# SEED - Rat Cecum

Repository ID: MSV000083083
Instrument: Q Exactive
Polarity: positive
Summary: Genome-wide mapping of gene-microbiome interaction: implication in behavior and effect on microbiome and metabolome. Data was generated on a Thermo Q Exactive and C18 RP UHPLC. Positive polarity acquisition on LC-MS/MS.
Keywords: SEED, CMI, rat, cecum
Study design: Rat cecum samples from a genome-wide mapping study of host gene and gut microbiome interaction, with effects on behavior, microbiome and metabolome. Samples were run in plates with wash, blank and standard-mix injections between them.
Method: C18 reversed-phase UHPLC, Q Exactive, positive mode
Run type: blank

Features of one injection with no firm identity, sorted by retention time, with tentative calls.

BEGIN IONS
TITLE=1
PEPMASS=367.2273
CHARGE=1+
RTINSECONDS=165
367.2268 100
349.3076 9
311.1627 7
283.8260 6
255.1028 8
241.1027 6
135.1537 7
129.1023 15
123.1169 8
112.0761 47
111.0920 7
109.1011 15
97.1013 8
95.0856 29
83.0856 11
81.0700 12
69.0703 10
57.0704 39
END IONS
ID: Not annotated.

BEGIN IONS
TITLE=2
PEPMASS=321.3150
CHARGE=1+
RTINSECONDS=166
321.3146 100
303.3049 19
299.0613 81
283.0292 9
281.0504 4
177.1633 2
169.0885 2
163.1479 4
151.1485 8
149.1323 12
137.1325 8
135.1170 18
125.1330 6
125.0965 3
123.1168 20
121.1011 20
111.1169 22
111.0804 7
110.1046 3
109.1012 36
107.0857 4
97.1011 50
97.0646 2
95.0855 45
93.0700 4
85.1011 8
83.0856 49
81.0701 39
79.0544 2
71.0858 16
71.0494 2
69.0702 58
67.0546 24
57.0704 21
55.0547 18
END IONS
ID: Reads as siloxane background ion. Estimated probability 0.95.

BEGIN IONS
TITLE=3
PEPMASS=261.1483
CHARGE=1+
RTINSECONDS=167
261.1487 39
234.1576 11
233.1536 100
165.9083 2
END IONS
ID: Tentative composition C16H21O3+. Estimated probability 0.89.
Fragment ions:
233.1536 = C15H21O2+ (loss of CO)
261.1487 = C16H21O3+ (precursor)

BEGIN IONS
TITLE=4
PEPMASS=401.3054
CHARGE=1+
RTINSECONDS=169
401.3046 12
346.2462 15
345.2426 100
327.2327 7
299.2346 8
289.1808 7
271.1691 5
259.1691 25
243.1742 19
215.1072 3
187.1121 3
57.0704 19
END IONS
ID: Likely formula C26H40O3 ([M+H]+, ion C26H41O3+). Estimated probability 0.87.
Fragment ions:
57.0704 = C4H9+
243.1742 = C17H23O+
259.1691 = C17H23O2+
271.1691 = C18H23O2+
289.1808 = C18H25O3+
327.2327 = C22H31O2+ (loss of C4H10O)
345.2426 = C22H33O3+ (loss of C4H8)
401.3046 = C26H41O3+ (precursor)

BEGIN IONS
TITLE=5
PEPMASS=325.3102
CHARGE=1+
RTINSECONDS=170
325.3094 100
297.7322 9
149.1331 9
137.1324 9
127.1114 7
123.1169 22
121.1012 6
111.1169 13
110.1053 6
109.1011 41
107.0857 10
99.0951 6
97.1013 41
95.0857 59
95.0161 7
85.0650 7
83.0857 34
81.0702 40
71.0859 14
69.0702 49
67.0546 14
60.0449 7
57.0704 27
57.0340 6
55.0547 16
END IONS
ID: Likely the lipid FA 21:1 (C21H40O2, [M+H]+). Estimated probability 0.78.
Fragment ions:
55.0547 = C4H7+
57.0340 = C3H5O+
57.0704 = C4H9+
67.0546 = C5H7+
69.0702 = C5H9+
71.0859 = C5H11+
81.0702 = C6H9+
83.0857 = C6H11+
85.0650 = C5H9O+
95.0857 = C7H11+
97.1013 = C7H13+
107.0857 = C8H11+
109.1011 = C8H13+
111.1169 = C8H15+
121.1012 = C9H13+
123.1169 = C9H15+
127.1114 = C8H15O+
137.1324 = C10H17+
149.1331 = C11H17+
325.3094 = C21H41O2+ (precursor)

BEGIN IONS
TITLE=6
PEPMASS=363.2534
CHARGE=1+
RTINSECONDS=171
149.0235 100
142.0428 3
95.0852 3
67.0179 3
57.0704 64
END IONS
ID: [M+H]+ of C22H34O4; a weak lead is Diheptyl phthalate, CCCCCCCOC(=O)c1ccccc1C(=O)OCCCCCCC or something close to it. Likely class: Benzene and substituted derivatives. Estimated probability 0.65.
Fragment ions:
57.0704 = C4H9+
149.0235 = C8H5O3+
Ranked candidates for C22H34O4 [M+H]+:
Diisoheptyl phthalate, CC(C)CCCCOC(=O)c1ccccc1C(=O)OCCCCC(C)C 0.30
Diheptyl phthalate, CCCCCCCOC(=O)c1ccccc1C(=O)OCCCCCCC 0.13
bis(4,4-dimethylpentyl) benzene-1,2-dicarboxylate, CC(C)(C)CCCOC(=O)c1ccccc1C(=O)OCCCC(C)(C)C 0.08
bis(2-ethylpentyl) benzene-1,2-dicarboxylate, CCCC(CC)COC(=O)c1ccccc1C(=O)OCC(CC)CCC 0.05
bis(4-methylhexyl) benzene-1,2-dicarboxylate, CCC(C)CCCOC(=O)c1ccccc1C(=O)OCCCC(C)CC 0.05
something else 0.39

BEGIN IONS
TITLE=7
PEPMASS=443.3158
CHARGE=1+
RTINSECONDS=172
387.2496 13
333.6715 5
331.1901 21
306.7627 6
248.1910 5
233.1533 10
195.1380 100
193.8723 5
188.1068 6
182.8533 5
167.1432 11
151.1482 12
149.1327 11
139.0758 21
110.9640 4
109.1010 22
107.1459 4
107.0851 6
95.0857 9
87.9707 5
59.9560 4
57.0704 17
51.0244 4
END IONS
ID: Formula candidates: C28H43O4+ (score 0.77, explains 68%). Under C28H43O4+: fragments: 331.1901 C20H27O4+, 233.1533 C15H21O2+, 195.1380 C12H19O2+, 167.1432 C11H19O+, 151.1482 C11H19+, 149.1327 C11H17+, 139.0758 C8H11O2+, 109.1010 C8H13+, 107.0851 C8H11+, 95.0857 C7H11+, 57.0704 C4H9+.

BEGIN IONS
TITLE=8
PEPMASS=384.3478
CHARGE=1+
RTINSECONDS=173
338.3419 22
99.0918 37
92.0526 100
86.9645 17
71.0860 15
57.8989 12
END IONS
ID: Tentative composition C23H46NO3+.

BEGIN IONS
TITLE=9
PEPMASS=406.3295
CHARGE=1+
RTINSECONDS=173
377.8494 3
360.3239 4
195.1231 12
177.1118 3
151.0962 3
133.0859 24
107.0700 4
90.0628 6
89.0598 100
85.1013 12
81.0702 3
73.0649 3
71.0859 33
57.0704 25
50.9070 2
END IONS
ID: Tentative composition C23H45NNaO3+. This scan alone may not settle the call. Estimated probability 0.79.
Fragment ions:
57.0704 = C4H9+
71.0859 = C5H11+
85.1013 = C6H13+
107.0700 = C4H11O3+

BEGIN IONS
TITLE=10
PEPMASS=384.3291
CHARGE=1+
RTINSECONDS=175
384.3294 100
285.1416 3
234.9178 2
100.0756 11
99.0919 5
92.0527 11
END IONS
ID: Unknown.

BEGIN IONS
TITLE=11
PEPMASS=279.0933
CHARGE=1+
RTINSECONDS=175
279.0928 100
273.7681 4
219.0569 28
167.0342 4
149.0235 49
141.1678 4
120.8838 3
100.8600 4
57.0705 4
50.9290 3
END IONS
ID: Ion formula C18H16OP+; adduct and structure open.

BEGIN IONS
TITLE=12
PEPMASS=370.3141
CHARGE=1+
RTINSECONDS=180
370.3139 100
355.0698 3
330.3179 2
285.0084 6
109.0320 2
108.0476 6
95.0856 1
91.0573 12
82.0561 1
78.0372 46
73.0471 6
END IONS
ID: Formula candidates: C22H44NOS+ (score 0.51, explains 64%). If right, neutral C22H43NOS, [M+H]+. Under C22H44NOS+: fragment formulas: 108.0476 C3H10NOS+, 91.0573 C4H11S+, 78.0372 C2H8NS+.

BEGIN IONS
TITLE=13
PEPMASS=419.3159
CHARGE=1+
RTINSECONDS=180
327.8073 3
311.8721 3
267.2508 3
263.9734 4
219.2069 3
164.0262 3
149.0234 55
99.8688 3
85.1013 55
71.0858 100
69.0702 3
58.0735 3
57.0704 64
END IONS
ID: Likely formula C26H42O4 ([M+H]+, ion C26H43O4+). Likely class: Benzene and substituted derivatives. Estimated probability 0.96.
Fragment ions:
57.0704 = C4H9+
71.0858 = C5H11+
85.1013 = C6H13+
149.0234 = C8H5O3+
Ranked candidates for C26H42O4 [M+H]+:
Diisononyl phthalate, CC(C)CCCCCCOC(=O)c1ccccc1C(=O)OCCCCCCC(C)C 0.30
Bis(3,5,5-trimethylhexyl) phthalate, CC(CCOC(=O)c1ccccc1C(=O)OCCC(C)CC(C)(C)C)CC(C)(C)C 0.05
bis(2,4-dimethylheptyl) benzene-1,2-dicarboxylate, CCCC(C)CC(C)COC(=O)c1ccccc1C(=O)OCC(C)CC(C)CCC 0.03
something else 0.62

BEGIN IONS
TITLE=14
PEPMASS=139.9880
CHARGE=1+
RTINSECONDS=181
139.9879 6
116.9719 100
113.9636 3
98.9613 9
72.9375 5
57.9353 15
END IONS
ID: Reads as inorganic or metal-containing ion. Estimated probability 0.80.

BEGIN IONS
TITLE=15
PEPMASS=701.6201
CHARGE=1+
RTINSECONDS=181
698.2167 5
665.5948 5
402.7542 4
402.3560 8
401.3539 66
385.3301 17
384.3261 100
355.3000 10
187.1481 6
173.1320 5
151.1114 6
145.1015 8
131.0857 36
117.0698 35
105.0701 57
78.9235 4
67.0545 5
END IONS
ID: [M+H]+ of C44H80N2O4; a weak lead is CCCCCCC(O)CCCCCCCCCCC(=O)NCc1cccc(CNC(=O)CCCCCCCCCCC(O)CCCCCC)c1 or something close to it. Likely class: Fatty Acyls. Estimated probability 0.52.
Fragment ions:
67.0545 = C5H7+
105.0701 = C8H9+
117.0698 = C9H9+
131.0857 = C10H11+
145.1015 = C11H13+
151.1114 = C10H15O+
173.1320 = C13H17+
187.1481 = C14H19+
355.3000 = C25H39O+
384.3261 = C26H42NO+
401.3539 = C26H45N2O+
Ranked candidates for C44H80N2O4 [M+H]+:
CCCCCCC(O)CCCCCCCCCCC(=O)NCc1cccc(CNC(=O)CCCCCCCCCCC(O)CCCCCC)c1 0.52
something else 0.48

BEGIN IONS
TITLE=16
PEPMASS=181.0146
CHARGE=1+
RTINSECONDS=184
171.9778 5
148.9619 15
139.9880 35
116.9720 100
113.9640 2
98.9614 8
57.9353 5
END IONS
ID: Reads as inorganic or metal-containing ion. Estimated probability 0.80.
